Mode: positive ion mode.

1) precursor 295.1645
    91.053|10 = C7H7+
    108.047|5
    118.066|6
    119.050|18 = C8H7O+
    120.079|21
    129.101|5 = C6H13N2O+
    132.082|7
    136.075|100 = C8H10NO+
    137.077|6
    149.105|6
    150.053|6
    150.089|5
    158.083|5
    178.090|8
    195.080|4 = C14H11O+
    195.111|5
    197.090|5
    237.122|6 = C12H17N2O3+
    237.163|5
    251.139|9 = C13H19N2O3+
    260.103|10
    295.164|9 = C15H23N2O4+ precursor
Call: [M+H]+ of C15H22N2O4; a weak lead is H-Tyr-Ile-OH, CCC(C)C(NC(=O)C(N)Cc1ccc(O)cc1)C(=O)O or something close to it. Class: Carboxylic acids and derivatives. (p = 0.55). Retention 1.5 min.
Structure candidates for C15H22N2O4 [M+H]+, most likely first: H-Tyr-Ile-OH, CCC(C)C(NC(=O)C(N)Cc1ccc(O)cc1)C(=O)O: 0.08 | H-Tyr-Leu-OH, CC(C)CC(NC(=O)C(N)Cc1ccc(O)cc1)C(=O)O: 0.07 | H-Leu-Tyr-OH, CC(C)CC(N)C(=O)NC(Cc1ccc(O)cc1)C(=O)O: 0.06 | 2-(6-aminohexanoylamino)-3-(4-hydroxyphenyl)propanoic acid, NCCCCCC(=O)NC(Cc1ccc(O)cc1)C(=O)O: 0.05 | something else: 0.74

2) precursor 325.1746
    101.061|9 = C5H9O2+
    107.061|6 = C6H7N2+
    120.079|10
    125.070|53 = C6H9N2O+
    126.074|6
    136.075|5 = C8H10NO+
    138.073|4
    165.103|6 = C9H13N2O+
    179.116|8
    180.065|4 = C9H10NO3+
    183.113|6 = C9H15N2O2+
    195.075|4 = C9H11N2O3+
    207.110|9
    210.110|6
    223.115|9
    225.122|100 = C11H17N2O3+
    226.123|12
    241.087|4
    265.162|4
    307.163|4 = C16H23N2O4+
    323.159|9
    325.174|49 = C16H25N2O5+ precursor
Call: C16H25N2O5+; most likely C16H24N2O5 as [M+H]+. No structure assigned. (p = 0.79). Retention 1.2 min.

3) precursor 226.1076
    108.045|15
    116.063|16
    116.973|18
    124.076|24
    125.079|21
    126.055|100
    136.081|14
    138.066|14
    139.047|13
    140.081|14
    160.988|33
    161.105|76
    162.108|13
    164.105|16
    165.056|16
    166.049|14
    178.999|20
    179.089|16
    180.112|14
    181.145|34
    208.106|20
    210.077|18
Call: Tentative composition C11H16NO4+. A better scan would help confirm this. Retention 1.4 min.

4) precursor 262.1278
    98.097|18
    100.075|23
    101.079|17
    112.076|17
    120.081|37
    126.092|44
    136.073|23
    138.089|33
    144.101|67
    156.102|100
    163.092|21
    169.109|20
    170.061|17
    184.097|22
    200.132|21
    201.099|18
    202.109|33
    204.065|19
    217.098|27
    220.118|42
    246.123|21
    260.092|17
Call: Tentative composition C11H20NO6+. Retention 1.4 min.

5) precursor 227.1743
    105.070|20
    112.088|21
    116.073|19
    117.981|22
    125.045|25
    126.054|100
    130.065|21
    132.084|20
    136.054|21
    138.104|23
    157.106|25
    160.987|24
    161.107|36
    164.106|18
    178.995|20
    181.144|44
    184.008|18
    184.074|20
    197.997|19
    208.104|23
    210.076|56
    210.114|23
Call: Tentative composition C12H23N2O2+. Much of the strong signal is not assigned to this ion. Retention 1.5 min.

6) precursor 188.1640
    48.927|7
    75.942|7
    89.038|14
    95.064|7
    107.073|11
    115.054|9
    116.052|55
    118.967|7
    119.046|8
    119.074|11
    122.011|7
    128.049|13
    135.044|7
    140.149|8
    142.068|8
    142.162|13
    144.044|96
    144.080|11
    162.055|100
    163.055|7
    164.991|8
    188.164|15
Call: Tentative composition C10H22NO2+. Much of the strong signal is not assigned to this ion. Retention 1.4 min.

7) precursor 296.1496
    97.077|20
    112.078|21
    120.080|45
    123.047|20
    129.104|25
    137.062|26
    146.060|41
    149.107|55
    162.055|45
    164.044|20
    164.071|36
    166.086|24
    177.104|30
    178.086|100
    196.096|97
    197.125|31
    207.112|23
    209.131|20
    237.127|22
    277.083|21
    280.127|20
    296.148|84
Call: Tentative composition C15H22NO5+. A better scan would help confirm this. Retention 1.1 min.

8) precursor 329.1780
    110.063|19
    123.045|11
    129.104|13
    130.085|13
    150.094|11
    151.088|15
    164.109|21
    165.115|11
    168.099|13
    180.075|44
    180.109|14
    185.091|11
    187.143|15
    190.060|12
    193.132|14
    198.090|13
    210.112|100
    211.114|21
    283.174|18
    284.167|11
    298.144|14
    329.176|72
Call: Neutral losses: CH2O2 to 283.174. Low-mass fragments fit 123.045 C7H7O2+. Retention 1.4 min.

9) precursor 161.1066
    103.056|3
    115.055|23 = C9H7+
    116.059|4
    117.063|18
    118.065|6
    127.053|13
    128.052|7
    132.084|4
    141.054|3
    142.065|6
    143.073|65 = C10H9N+•
    144.046|4
    144.081|100 = C10H10N+
    145.061|4
    145.084|22
    155.060|17
Call: Likely Tryptamine, NCCc1c[nH]c2ccccc12 (C10H12N2, [M+H]+). Class: Indoles and derivatives. (p = 0.82). Retention 1.3 min.
Structure candidates for C10H12N2 [M+H]+, most likely first: Tryptamine, NCCc1c[nH]c2ccccc12: 0.82 | something else: 0.18

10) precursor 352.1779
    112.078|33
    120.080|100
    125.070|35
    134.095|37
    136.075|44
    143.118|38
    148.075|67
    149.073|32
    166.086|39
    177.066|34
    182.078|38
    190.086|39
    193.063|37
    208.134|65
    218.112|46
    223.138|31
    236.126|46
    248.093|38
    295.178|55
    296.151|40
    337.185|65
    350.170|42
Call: Low-mass fragments fit 143.118 C7H15N2O+, 120.080 C8H10N+. Retention 1.2 min.

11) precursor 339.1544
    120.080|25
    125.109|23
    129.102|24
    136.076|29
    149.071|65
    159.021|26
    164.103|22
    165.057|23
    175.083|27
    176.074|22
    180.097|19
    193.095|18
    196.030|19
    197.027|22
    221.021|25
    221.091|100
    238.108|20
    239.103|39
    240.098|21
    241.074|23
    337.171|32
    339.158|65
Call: Neutral losses: C8H13NO5 to 136.076. Low-mass fragments fit 136.076 C8H10NO+, 120.080 C8H10N+. Retention 1.5 min.

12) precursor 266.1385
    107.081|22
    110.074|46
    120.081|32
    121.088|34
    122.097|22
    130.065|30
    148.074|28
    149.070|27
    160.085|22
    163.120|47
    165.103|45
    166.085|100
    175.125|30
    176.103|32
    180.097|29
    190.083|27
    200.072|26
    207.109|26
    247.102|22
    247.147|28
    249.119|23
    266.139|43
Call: Tentative composition C14H20NO4+. Retention 1.2 min.

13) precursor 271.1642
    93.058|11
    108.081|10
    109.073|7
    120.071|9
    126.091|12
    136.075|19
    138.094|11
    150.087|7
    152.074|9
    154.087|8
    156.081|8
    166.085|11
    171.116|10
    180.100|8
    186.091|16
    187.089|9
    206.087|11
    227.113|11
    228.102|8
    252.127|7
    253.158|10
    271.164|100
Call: Tentative composition C13H23N2O4+. A better scan would help confirm this. Retention 1.6 min.

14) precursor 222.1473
    106.067|11
    107.072|48 = C7H9N+•
    114.945|8
    118.060|10
    120.081|14 = C8H10N+
    122.097|100 = C8H12N+
    123.101|12
    124.075|10 = C7H10NO+
    126.057|8
    132.079|7
    135.089|8
    136.103|10
    140.080|8
    148.052|10 = C9H8O2+•
    158.977|14
    159.073|16
    160.044|7
    176.069|8
    177.136|9
    189.098|9
    195.134|8
    222.146|44 = C13H20NO2+ precursor
Call: Tentative composition C13H20NO2+. (p = 0.90). Retention 1.1 min.

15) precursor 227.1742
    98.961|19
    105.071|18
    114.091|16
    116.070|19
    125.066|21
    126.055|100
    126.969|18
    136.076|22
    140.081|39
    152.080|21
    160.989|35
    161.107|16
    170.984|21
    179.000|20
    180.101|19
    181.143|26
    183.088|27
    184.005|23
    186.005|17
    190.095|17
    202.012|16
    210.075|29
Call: Tentative composition C12H23N2O2+. A better scan would help confirm this. Much of the strong signal is not assigned to this ion. Retention 1.3 min.

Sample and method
Organism: Homo sapiens
MS platform: maXis
Material: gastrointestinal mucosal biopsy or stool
Method: aqueous extract, maXis
Study: Human dataset
Tags: Human, Gastrointestinal tract
